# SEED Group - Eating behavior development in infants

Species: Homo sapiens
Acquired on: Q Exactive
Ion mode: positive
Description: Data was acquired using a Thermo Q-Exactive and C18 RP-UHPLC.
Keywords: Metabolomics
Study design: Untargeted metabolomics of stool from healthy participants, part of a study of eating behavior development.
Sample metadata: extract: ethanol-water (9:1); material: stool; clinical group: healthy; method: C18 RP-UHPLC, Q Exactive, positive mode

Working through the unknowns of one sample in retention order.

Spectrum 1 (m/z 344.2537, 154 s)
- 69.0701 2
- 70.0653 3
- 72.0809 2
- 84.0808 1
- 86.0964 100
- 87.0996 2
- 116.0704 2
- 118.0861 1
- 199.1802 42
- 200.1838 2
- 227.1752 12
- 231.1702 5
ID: Tentatively Leu-Ile-Val, CCC(C)C(NC(=O)C(N)CC(C)C)C(=O)NC(C(=O)O)C(C)C or a related isomer (C17H33N3O4, [M+H]+). Confidence 0.52.
Possible structures for C17H33N3O4 [M+H]+ (probability): 0.18 Ile-Ile-Val, CCC(C)C(N)C(=O)NC(C(=O)NC(C(=O)O)C(C)C)C(C)CC; 0.07 Leu-Ile-Val, CCC(C)C(NC(=O)C(N)CC(C)C)C(=O)NC(C(=O)O)C(C)C; 0.07 Ile-Leu-Val, CCC(C)C(N)C(=O)NC(CC(C)C)C(=O)NC(C(=O)O)C(C)C; 0.05 Leu-Leu-Val, CC(C)CC(N)C(=O)NC(CC(C)C)C(=O)NC(C(=O)O)C(C)C; 0.63 something else
Peak formulas, by exact mass: 231.1702: C11H23N2O3+; 227.1752: C12H23N2O2+; 199.1802: C11H23N2O+; 86.0964: C5H12N+

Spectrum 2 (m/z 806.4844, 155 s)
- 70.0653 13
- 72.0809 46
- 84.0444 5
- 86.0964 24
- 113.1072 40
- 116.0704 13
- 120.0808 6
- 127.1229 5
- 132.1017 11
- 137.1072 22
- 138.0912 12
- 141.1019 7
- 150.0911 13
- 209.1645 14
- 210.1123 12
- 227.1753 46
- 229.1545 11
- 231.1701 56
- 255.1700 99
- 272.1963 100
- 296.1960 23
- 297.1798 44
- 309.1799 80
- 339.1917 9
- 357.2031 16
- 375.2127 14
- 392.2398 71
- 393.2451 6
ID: Fragments with one fitting formula: 138.0912 C8H12NO+, 137.1072 C8H13N2+, 132.1017 C6H14NO2+, 127.1229 C7H15N2+, 120.0808 C8H10N+, 116.0704 C5H10NO2+, 113.1072 C6H13N2+, 86.0964 C5H12N+, 84.0444 C4H6NO+, 72.0809 C4H10N+, 70.0653 C4H8N+.

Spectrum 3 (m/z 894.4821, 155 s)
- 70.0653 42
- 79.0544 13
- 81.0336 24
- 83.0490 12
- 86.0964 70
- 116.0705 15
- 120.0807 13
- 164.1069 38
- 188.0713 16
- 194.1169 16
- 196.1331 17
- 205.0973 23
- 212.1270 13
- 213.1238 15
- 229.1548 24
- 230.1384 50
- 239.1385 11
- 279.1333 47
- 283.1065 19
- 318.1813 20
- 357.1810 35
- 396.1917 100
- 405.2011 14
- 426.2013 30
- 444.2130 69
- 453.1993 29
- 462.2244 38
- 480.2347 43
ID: Fragments with one fitting formula: 164.1069 C10H14NO+, 120.0807 C8H10N+, 116.0705 C5H10NO2+, 86.0964 C5H12N+, 83.0490 C5H7O+, 81.0336 C5H5O+, 79.0544 C6H7+, 70.0653 C4H8N+.

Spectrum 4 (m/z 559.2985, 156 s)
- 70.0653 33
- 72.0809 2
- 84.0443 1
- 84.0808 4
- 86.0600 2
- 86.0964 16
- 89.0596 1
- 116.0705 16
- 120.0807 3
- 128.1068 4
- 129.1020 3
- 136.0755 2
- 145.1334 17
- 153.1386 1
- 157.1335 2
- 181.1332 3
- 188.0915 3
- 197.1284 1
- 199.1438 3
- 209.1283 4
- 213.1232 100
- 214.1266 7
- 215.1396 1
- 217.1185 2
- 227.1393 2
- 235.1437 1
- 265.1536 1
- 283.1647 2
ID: Fragments with one fitting formula: 145.1334 C7H17N2O+, 116.0705 C5H10NO2+, 86.0964 C5H12N+, 70.0653 C4H8N+.

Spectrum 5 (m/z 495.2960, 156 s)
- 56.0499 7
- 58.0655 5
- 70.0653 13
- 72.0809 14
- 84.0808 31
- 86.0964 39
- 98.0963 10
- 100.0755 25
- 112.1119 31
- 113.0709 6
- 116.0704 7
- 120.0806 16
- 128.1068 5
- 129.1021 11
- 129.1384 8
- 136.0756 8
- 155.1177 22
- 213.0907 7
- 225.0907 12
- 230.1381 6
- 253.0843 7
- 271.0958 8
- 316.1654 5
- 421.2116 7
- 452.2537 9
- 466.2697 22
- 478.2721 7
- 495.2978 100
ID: Likely formula C28H38N4O4 ([M+H]+, ion C28H39N4O4+). Confidence 0.82.
Possible structures for C28H38N4O4 [M+H]+ (probability): 0.17 O=C1CC2NCCCNCCCCN(CCCN1)C(=O)CCc1ccc(O)c(c1)Oc1ccc2cc1 (in silico); 0.83 something else
Peak formulas, by exact mass: 495.2978: precursor; 478.2721: C28H36N3O4+ (NH3 lost); 466.2697: C27H36N3O4+ (CH3N lost); 452.2537: C26H34N3O4+ (C2H5N lost); 421.2116: C25H29N2O4+ (C3H10N2 lost); 316.1654: C17H22N3O3+; 271.0958: C16H15O4+; 253.0843: C14H11N3O2+•; 230.1381: C11H20NO4+; 225.0907: C15H13O2+; 213.0907: C14H13O2+; 155.1177: C8H15N2O+; 136.0756: C8H10NO+; 129.1384: C7H17N2+; 129.1021: C6H13N2O+; 128.1068: C7H14NO+; 120.0806: C8H10N+; 116.0704: C5H10NO2+; 113.0709: C5H9N2O+; 112.1119: C7H14N+; 100.0755: C5H10NO+; 98.0963: C6H12N+; 86.0964: C5H12N+; 84.0808: C5H10N+; 72.0809: C4H10N+; 70.0653: C4H8N+; 58.0655: C3H8N+; 56.0499: C3H6N+

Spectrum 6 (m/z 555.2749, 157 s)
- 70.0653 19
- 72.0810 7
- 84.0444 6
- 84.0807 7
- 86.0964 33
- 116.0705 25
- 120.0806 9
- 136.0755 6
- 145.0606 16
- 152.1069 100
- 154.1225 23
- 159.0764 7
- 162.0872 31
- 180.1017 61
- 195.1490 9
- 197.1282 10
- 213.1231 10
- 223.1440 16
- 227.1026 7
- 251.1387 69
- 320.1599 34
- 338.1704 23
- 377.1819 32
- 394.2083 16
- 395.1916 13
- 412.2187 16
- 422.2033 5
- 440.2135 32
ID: Ion formula probably C24H39N6O9+. This spectrum alone may not be enough to confirm it. Confidence 0.60.
Peak formulas, by exact mass: 440.2135: C19H30N5O7+; 422.2033: C19H28N5O6+; 412.2187: C18H30N5O6+; 395.1916: C18H27N4O6+; 338.1704: C16H24N3O5+; 320.1599: C16H22N3O4+; 251.1387: C13H19N2O3+; 227.1026: C10H15N2O4+; 223.1440: C12H19N2O2+; 213.1231: C10H17N2O3+; 197.1282: C10H17N2O2+; 195.1490: C11H19N2O+; 180.1017: C10H14NO2+; 162.0872: C5H12N3O3+; 159.0764: C6H11N2O3+; 154.1225: C9H16NO+; 152.1069: C9H14NO+; 145.0606: C5H9N2O3+; 136.0755: C8H10NO+; 120.0806: C8H10N+; 116.0705: C5H10NO2+; 86.0964: C5H12N+; 84.0807: C5H10N+; 84.0444: C4H6NO+; 72.0810: C4H10N+; 70.0653: C4H8N+

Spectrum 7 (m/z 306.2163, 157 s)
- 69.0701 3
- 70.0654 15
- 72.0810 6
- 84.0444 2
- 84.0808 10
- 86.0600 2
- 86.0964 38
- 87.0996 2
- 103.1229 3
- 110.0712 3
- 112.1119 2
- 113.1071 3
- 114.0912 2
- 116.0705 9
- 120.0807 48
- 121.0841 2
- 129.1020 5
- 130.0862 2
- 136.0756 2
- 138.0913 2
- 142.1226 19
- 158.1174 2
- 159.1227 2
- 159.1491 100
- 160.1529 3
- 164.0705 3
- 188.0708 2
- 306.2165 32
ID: Formula candidates: C17H28N3O2+ (95% of fragment height). Top candidate: [M+H]+ of C17H27N3O2. Under C17H28N3O2+: fragment formulas: 159.1491 C8H19N2O+, 142.1226 C8H16NO+, 129.1020 C6H13N2O+, 120.0807 C8H10N+, 116.0705 C5H10NO2+, 86.0964 C5H12N+, 84.0808 C5H10N+, 72.0810 C4H10N+, 70.0654 C4H8N+.

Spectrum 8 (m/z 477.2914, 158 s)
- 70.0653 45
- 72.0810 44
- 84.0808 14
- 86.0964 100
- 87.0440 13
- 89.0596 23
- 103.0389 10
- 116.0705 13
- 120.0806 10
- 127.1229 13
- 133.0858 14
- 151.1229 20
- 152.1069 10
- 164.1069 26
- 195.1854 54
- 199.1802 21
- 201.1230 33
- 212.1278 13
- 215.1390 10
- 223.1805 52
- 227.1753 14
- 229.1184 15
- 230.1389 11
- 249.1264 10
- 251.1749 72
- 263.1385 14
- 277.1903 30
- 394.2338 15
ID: Fragments with one fitting formula: 164.1069 C10H14NO+, 152.1069 C9H14NO+, 151.1229 C9H15N2+, 133.0858 C6H13O3+, 127.1229 C7H15N2+, 120.0806 C8H10N+, 116.0705 C5H10NO2+, 103.0389 C4H7O3+, 89.0596 C4H9O2+, 87.0440 C4H7O2+, 86.0964 C5H12N+, 84.0808 C5H10N+, 72.0810 C4H10N+, 70.0653 C4H8N+.

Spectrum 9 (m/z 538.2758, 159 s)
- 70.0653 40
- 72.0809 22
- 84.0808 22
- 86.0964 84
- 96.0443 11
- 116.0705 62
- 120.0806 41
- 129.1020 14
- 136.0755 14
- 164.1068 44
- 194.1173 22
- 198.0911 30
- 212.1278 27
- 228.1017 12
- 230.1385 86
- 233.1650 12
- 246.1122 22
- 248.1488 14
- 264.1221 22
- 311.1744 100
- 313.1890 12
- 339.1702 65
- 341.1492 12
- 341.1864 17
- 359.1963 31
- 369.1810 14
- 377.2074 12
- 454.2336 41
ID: Likely formula C26H39N3O9 ([M+H]+, ion C26H40N3O9+). Confidence 0.74.
Possible structures for C26H39N3O9 [M+H]+ (probability): 0.10 CC(C)CC(NCC(=O)C(O)C(O)C(O)CO)C(=O)NC(Cc1ccccc1)C(=O)N1CCCC1C(=O)O (in silico); 0.90 something else
Peak formulas, by exact mass: 454.2336: C25H32N3O5+ (CH8O4 lost); 377.2074: C20H29N2O5+; 359.1963: C20H27N2O4+; 341.1864: C20H25N2O3+; 313.1890: C16H27NO5+•; 311.1744: C19H23N2O2+; 264.1221: C14H18NO4+; 248.1488: C11H22NO5+; 246.1122: C14H16NO3+; 233.1650: C14H21N2O+; 230.1385: C11H20NO4+; 228.1017: C14H14NO2+; 212.1278: C11H18NO3+; 198.0911: C13H12NO+; 194.1173: C11H16NO2+; 164.1068: C10H14NO+; 136.0755: C8H10NO+; 129.1020: C6H13N2O+; 120.0806: C8H10N+; 116.0705: C5H10NO2+; 96.0443: C5H6NO+; 86.0964: C5H12N+; 84.0808: C5H10N+; 72.0809: C4H10N+; 70.0653: C4H8N+

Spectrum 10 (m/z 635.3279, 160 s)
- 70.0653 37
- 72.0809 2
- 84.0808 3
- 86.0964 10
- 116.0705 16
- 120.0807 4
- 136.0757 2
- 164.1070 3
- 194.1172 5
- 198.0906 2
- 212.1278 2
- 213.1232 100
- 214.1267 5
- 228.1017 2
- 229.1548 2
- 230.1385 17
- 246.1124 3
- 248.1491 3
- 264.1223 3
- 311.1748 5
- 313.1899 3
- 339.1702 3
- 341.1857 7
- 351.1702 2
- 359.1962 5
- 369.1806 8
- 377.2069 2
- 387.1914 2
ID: Likely formula C31H46N4O10 ([M+H]+, ion C31H47N4O10+). Confidence 0.83.
Possible structures for C31H46N4O10 [M+H]+ (probability): 0.11 CC(C)CC(NCC(=O)C(O)C(O)C(O)CO)C(=O)NC(Cc1ccccc1)C(=O)N1CCCC1C(=O)N1CCCC1C(=O)O (in silico); 0.89 something else
Peak formulas, by exact mass: 369.1806: C21H25N2O4+; 359.1962: C20H27N2O4+; 341.1857: C20H25N2O3+; 311.1748: C19H23N2O2+; 230.1385: C11H20NO4+; 213.1232: C10H17N2O3+; 194.1172: C11H16NO2+; 120.0807: C8H10N+; 116.0705: C5H10NO2+; 86.0964: C5H12N+; 70.0653: C4H8N+

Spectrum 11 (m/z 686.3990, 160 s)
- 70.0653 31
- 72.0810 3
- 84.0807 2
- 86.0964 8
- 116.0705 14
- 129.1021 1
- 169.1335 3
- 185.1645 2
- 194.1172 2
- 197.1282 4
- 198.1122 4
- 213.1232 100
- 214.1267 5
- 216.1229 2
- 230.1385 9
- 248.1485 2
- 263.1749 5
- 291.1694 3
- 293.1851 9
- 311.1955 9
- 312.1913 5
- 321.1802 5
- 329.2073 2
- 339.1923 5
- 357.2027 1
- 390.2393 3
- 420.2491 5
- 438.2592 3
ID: Fragments with one fitting formula: 116.0705 C5H10NO2+, 86.0964 C5H12N+, 70.0653 C4H8N+.

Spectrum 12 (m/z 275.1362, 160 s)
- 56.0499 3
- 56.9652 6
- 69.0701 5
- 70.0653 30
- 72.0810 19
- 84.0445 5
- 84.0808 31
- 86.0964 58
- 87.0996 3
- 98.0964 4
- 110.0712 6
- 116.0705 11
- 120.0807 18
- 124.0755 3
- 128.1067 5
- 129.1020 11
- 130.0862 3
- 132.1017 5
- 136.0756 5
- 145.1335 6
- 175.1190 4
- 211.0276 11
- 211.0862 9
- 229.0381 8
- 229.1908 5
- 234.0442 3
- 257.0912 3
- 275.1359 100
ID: Fragments with one fitting formula: 145.1335 C7H17N2O+, 136.0756 C8H10NO+, 130.0862 C6H12NO2+, 124.0755 C7H10NO+, 120.0807 C8H10N+, 116.0705 C5H10NO2+, 110.0712 C5H8N3+, 98.0964 C6H12N+, 86.0964 C5H12N+, 84.0808 C5H10N+, 84.0445 C4H6NO+, 72.0810 C4H10N+, 70.0653 C4H8N+, 69.0701 C5H9+, 56.0499 C3H6N+. Formula candidates: C8H24N2O6P+ (72% of fragment height).

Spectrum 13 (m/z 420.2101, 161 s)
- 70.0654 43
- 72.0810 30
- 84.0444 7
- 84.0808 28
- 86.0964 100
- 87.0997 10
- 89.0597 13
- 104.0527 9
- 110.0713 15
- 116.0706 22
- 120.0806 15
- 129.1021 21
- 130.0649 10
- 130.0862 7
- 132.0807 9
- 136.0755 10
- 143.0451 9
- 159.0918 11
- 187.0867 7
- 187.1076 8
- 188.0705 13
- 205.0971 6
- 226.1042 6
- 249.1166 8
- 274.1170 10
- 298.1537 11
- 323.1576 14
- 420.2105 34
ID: Fragments with one fitting formula: 159.0918 C10H11N2+, 143.0451 C5H7N2O3+, 136.0755 C8H10NO+, 132.0807 C9H10N+, 130.0862 C6H12NO2+, 130.0649 C9H8N+, 129.1021 C6H13N2O+, 120.0806 C8H10N+, 116.0706 C5H10NO2+, 110.0713 C5H8N3+, 89.0597 C4H9O2+, 86.0964 C5H12N+, 84.0808 C5H10N+, 84.0444 C4H6NO+, 72.0810 C4H10N+, 70.0654 C4H8N+.

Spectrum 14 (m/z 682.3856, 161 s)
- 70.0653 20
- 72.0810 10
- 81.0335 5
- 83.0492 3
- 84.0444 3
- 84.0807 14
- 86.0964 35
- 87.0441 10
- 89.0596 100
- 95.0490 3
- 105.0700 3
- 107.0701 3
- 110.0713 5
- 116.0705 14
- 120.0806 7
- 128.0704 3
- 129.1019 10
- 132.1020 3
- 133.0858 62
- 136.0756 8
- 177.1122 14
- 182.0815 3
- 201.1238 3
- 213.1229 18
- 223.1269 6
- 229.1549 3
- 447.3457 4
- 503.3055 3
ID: Ion formula probably C28H60NO17+. Likely class: Organooxygen compounds. A better scan would help confirm this. Confidence 0.86.
Peak formulas, by exact mass: 177.1122: C8H17O4+; 133.0858: C6H13O3+; 89.0596: C4H9O2+; 87.0441: C4H7O2+; 81.0335: C5H5O+

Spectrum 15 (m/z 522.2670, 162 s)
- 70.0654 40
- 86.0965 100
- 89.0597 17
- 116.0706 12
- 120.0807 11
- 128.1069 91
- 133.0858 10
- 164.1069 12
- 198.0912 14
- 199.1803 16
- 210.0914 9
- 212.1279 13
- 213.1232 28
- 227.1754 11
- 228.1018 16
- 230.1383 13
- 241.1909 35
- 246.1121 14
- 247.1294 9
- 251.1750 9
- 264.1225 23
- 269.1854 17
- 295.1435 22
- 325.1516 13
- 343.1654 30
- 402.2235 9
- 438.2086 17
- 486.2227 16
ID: Likely formula C22H39N3O11 ([M+H]+, ion C22H40N3O11+). Confidence 0.84.
Peak formulas, by exact mass: 486.2227: C22H34N2O10+•; 438.2086: C17H32N3O10+ (C5H8O lost); 402.2235: C18H32N3O7+; 343.1654: C19H23N2O4+; 325.1516: C16H23NO6+•; 269.1854: C14H25N2O3+; 264.1225: C14H18NO4+; 251.1750: C14H23N2O2+; 247.1294: C10H19N2O5+; 246.1121: C14H16NO3+; 241.1909: C13H25N2O2+; 230.1383: C11H20NO4+; 228.1018: C14H14NO2+; 227.1754: C12H23N2O2+; 213.1232: C10H17N2O3+; 212.1279: C11H18NO3+; 210.0914: C14H12NO+; 199.1803: C11H23N2O+; 198.0912: C13H12NO+; 164.1069: C10H14NO+; 133.0858: C6H13O3+; 128.1069: C7H14NO+; 120.0807: C8H10N+; 116.0706: C5H10NO2+; 89.0597: C4H9O2+; 86.0965: C5H12N+; 70.0654: C4H8N+

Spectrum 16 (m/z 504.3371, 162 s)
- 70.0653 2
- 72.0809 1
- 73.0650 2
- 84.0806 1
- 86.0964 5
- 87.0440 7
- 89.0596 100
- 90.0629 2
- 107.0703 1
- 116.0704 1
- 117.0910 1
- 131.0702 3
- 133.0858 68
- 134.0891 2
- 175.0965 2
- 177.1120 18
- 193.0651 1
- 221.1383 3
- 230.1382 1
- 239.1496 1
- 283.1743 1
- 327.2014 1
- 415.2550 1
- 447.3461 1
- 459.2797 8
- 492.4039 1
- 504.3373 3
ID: [M+NH4]+ of C22H46O11; best candidate, uncertain: CCOCCOCCOCCOCCOCCOCCOCCOCCOCCOCCO. Likely class: Organooxygen compounds. Confidence 0.64.
Possible structures for C22H46O11 [M+NH4]+ (probability): 0.64 CCOCCOCCOCCOCCOCCOCCOCCOCCOCCOCCO; 0.03 OCCOCCOCCOCCOCCCCOCCOCCOCCOCCOCCO; 0.33 something else
Peak formulas, by exact mass: 504.3373: precursor; 459.2797: C20H43O11+ (C2H7N lost); 177.1120: C8H17O4+; 133.0858: C6H13O3+; 89.0596: C4H9O2+; 87.0440: C4H7O2+

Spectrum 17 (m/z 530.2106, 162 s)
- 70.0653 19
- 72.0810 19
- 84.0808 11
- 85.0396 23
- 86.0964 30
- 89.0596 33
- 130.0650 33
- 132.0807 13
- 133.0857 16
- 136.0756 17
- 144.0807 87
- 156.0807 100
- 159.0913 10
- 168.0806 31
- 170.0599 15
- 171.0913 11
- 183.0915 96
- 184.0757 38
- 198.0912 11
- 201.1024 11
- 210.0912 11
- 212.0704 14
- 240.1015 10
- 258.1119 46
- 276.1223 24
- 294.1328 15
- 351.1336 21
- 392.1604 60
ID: Fragments with one fitting formula: 171.0913 C11H11N2+, 159.0913 C10H11N2+, 156.0807 C11H10N+, 144.0807 C10H10N+, 136.0756 C8H10NO+, 133.0857 C6H13O3+, 132.0807 C9H10N+, 130.0650 C9H8N+, 89.0596 C4H9O2+, 86.0964 C5H12N+, 85.0396 C3H5N2O+, 84.0808 C5H10N+, 72.0810 C4H10N+, 70.0653 C4H8N+.

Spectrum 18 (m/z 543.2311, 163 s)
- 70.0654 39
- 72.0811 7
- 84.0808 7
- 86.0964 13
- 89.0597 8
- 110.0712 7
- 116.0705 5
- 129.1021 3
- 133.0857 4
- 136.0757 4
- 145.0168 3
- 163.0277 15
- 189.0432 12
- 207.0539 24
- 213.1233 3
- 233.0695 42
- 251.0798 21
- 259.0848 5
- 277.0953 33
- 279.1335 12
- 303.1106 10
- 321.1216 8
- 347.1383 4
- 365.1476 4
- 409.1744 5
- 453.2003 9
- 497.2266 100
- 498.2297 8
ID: Ion formula probably C26H36N2NaO9+. This ion alone may not settle the call. Confidence 0.66.
Peak formulas, by exact mass: 497.2266: C25H34N2NaO7+ (CH2O2 lost); 321.1216: C17H18N2NaO3+; 303.1106: C17H16N2NaO2+; 279.1335: C14H19N2O4+; 277.0953: C15H14N2NaO2+; 259.0848: C15H12N2NaO+; 251.0798: C13H12N2NaO2+; 233.0695: C13H10N2NaO+; 136.0757: C8H10NO+; 116.0705: C5H10NO2+; 89.0597: C4H9O2+; 86.0964: C5H12N+; 84.0808: C5H10N+; 72.0811: C4H10N+; 70.0654: C4H8N+

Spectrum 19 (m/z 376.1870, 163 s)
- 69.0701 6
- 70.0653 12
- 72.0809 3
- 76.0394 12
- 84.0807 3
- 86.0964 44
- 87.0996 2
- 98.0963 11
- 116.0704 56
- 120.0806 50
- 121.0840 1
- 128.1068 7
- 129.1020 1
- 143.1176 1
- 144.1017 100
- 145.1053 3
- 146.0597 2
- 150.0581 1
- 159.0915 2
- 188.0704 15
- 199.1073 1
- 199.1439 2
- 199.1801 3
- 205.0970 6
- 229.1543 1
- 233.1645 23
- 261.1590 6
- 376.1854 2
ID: Ion formula probably C19H26N3O5+. Confidence 0.51.
Peak formulas, by exact mass: 376.1854: precursor; 261.1590: C15H21N2O2+; 233.1645: C14H21N2O+; 205.0970: C11H13N2O2+; 188.0704: C11H10NO2+; 144.1017: C7H14NO2+; 128.1068: C7H14NO+; 120.0806: C8H10N+; 116.0704: C5H10NO2+; 98.0963: C6H12N+; 86.0964: C5H12N+; 76.0394: C2H6NO2+; 70.0653: C4H8N+; 69.0701: C5H9+
